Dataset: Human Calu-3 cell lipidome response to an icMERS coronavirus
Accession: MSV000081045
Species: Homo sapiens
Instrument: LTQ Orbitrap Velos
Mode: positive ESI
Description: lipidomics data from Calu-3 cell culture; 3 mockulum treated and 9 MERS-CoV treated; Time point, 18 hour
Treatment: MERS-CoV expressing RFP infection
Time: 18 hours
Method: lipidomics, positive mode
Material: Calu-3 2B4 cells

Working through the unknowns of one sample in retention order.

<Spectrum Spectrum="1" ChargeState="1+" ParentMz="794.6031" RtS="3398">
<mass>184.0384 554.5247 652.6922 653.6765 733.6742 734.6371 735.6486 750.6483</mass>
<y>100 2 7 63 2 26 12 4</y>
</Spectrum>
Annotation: Tentative composition C46H85NO7P+. A better scan would help confirm this. Some main peaks are unassigned, so the spectrum may be mixed.

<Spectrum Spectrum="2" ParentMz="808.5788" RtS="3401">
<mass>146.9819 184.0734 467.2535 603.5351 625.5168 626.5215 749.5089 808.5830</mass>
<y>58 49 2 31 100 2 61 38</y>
<ion>"C2H5NaO4P+" "" "" "" "" "" "C41H75NaO8P+" "precursor"</ion>
</Spectrum>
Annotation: Tentative composition C44H84NNaO8P+. Likely class: Glycerophospholipids. Confidence 0.77.

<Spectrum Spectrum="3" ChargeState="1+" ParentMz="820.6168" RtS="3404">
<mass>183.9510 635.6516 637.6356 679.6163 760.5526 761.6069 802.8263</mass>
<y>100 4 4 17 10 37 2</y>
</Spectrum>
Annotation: Tentative composition C48H87NO7P+. A better scan would help confirm this. Some main peaks are unassigned, so the spectrum may be mixed.
